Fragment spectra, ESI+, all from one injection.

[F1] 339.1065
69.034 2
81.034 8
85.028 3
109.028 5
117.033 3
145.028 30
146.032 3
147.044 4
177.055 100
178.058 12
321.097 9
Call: [M+H-H2O]+ of C16H20O9; a weak lead is HY-N2723, COc1cc(C=CC(=O)OCC2OC(O)C(O)C(O)C2O)ccc1O or something close to it. Likely class: Cinnamic acids and derivatives. Retention 3.1 min.
Peak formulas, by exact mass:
m/z 81.034 C5H5O+
m/z 109.028 C6H5O2+
m/z 145.028 C9H5O2+ loss of C7H14O6
m/z 147.044 C9H7O2+ loss of C7H12O6
m/z 177.055 C10H9O3+ loss of C6H10O5
m/z 321.097 C16H17O7+ loss of H2O
Possible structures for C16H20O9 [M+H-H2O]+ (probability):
HY-N2723, COc1cc(C=CC(=O)OCC2OC(O)C(O)C(O)C2O)ccc1O (19%)
Feruloyl Hexoside, COc1cc(C=CC(=O)OC2OC(CO)C(O)C(O)C2O)ccc1O (14%)
not listed (67%)

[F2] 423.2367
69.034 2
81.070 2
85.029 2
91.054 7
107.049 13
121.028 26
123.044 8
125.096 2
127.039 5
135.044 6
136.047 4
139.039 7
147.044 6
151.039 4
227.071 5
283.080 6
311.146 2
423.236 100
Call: Tentative formulas, best first: C23H35O7+ (score 0.75, explains 92%). If right, neutral C23H34O7, [M+H]+. If C23H35O7+: fragments: 283.080 C13H15O7+, 227.071 C14H11O3+, 151.039 C8H7O3+, 147.044 C9H7O2+, 139.039 C7H7O3+, 135.044 C8H7O2+, 127.039 C6H7O3+, 125.096 C8H13O+, 123.044 C7H7O2+, 121.028 C7H5O2+, 107.049 C7H7O+, 91.054 C7H7+, 85.029 C4H5O2+, 81.070 C6H9+, 69.034 C4H5O+. Retention 3.2 min.

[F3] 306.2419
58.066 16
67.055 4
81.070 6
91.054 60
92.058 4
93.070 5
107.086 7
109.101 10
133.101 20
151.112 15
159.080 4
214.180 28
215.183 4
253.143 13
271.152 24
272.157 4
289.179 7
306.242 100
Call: By mass alone: 133.101 C10H13+, 109.101 C8H13+, 107.086 C8H11+, 93.070 C7H9+, 91.054 C7H7+, 81.070 C6H9+, 67.055 C5H7+, 58.066 C3H8N+. Often a marker: 91.054 (benzyl or tropylium); isomers are possible. Retention 3.2 min.

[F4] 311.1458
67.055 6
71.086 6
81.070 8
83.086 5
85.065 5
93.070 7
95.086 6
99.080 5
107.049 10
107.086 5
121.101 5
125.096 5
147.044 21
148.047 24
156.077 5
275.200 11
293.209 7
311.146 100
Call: By mass alone: 121.101 C9H13+, 107.086 C8H11+, 99.080 C6H11O+, 95.086 C7H11+, 93.070 C7H9+, 85.065 C5H9O+, 83.086 C6H11+, 81.070 C6H9+, 71.086 C5H11+, 67.055 C5H7+. Retention 3.2 min.

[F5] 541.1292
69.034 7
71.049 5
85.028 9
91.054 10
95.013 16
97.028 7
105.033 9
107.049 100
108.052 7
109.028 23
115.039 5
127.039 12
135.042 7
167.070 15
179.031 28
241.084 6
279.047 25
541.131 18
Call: By mass alone: 95.013 C5H3O2+, 91.054 C7H7+, 85.028 C4H5O2+, 69.034 C4H5O+. Retention 3.2 min.

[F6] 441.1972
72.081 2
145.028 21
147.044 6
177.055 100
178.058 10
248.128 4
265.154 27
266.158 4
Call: Tentative formulas, best first: C19H29N4O8+ (score 0.17, explains 97%). Retention 3.2 min.

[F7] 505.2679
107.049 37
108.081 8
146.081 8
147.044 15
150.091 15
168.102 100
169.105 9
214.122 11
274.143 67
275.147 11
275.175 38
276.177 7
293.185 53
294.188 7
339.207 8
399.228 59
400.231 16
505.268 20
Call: C30H37N2O5+; most likely C30H36N2O5 as [M+H]+. No structure assigned. Retention 3.2 min.
Peak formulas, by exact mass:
m/z 107.049 C7H7O+
m/z 108.081 C7H10N+
m/z 146.081 C6H12NO3+
m/z 147.044 C9H7O2+
m/z 150.091 C9H12NO+
m/z 168.102 C9H14NO2+
m/z 214.122 C14H16NO+
m/z 274.143 C16H20NO3+
m/z 275.175 C16H23N2O2+
m/z 293.185 C16H25N2O3+
m/z 339.207 C21H27N2O2+ loss of C9H10O3
m/z 399.228 C23H31N2O4+ loss of C7H6O
m/z 505.268 precursor

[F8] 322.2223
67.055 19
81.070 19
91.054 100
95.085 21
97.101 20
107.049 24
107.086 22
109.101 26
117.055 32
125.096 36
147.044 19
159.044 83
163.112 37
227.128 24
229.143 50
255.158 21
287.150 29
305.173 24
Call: C15H32NO6+; most likely C15H28O6 as [M+NH4]+. No structure assigned. Retention 3.2 min.
Peak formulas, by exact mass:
m/z 67.055 C5H7+
m/z 81.070 C6H9+
m/z 91.054 C7H7+
m/z 95.085 C7H11+
m/z 97.101 C7H13+
m/z 107.049 C7H7O+
m/z 107.086 C8H11+
m/z 109.101 C8H13+
m/z 117.055 C5H9O3+
m/z 125.096 C8H13O+ loss of C7H19NO5
m/z 147.044 C9H7O2+ loss of C6H25NO4
m/z 163.112 C11H15O+ loss of C4H17NO5
m/z 227.128 C12H19O4+ loss of C3H13NO2
m/z 229.143 C12H21O4+ loss of C3H11NO2
m/z 255.158 C14H23O4+ loss of CH9NO2

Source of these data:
Species: Mus musculus
Instrument: Q Exactive
Preparation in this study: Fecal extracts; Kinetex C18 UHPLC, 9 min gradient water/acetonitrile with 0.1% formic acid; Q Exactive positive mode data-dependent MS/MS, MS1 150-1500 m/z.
Method: C18 UHPLC, Q Exactive, positive mode
Material: feces
Strain: C57BL/6N
Data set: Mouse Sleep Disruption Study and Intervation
Tags: Sleep Disruption
